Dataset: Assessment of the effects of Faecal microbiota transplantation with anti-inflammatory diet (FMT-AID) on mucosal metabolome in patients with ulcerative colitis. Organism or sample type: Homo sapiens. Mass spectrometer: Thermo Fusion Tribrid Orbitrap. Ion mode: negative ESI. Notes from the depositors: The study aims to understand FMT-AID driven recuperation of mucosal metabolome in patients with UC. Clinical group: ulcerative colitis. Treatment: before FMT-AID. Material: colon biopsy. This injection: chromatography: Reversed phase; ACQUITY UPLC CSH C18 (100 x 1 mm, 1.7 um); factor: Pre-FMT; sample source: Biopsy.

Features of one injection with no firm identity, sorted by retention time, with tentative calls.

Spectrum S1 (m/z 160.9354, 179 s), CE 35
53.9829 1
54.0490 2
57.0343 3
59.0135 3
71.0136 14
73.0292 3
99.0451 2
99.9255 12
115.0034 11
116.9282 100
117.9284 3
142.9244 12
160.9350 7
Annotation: Probably not a sample metabolite as such: iron adduct ion, FeCH3N3OS-.

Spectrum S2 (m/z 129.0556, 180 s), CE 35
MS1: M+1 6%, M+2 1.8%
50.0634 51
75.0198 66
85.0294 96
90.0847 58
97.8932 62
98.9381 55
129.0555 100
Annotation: Best ion formula, uncertain: C6H9O3-. Some main peaks are unassigned, so the spectrum may be mixed.

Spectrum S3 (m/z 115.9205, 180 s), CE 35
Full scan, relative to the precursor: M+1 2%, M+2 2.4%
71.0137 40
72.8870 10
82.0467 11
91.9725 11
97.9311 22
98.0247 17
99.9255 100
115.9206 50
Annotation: Reads as inorganic or metal-containing ion.

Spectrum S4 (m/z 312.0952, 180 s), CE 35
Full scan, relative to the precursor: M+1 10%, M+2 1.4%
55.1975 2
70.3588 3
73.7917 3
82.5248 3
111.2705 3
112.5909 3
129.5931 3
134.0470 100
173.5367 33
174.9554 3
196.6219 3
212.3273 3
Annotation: The ion is C11H14N5O6-.
Peak formulas, by exact mass: 134.0470: C5H4N5- (loss of C6H10O6)

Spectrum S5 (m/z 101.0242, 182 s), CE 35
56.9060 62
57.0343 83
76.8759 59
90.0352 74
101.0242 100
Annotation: Best ion formula, uncertain: C4H5O3-. Some main peaks are unassigned, so the spectrum may be mixed. The spectrum may be mixed.

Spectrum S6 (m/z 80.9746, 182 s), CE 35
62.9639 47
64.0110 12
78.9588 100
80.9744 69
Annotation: Best ion formula, uncertain: H2O3P-. Possibly formed in the source.

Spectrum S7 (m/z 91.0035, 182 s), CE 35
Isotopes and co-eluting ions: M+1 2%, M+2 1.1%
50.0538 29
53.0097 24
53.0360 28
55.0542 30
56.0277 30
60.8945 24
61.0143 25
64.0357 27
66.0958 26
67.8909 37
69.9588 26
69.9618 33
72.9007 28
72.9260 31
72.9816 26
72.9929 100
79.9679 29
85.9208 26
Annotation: Neutral losses: H2O to 72.9929. No formula scored well. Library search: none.

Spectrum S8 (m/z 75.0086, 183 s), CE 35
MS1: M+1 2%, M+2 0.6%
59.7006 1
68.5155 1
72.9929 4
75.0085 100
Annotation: The ion is C2H3O3-. This scan alone may not settle the call.
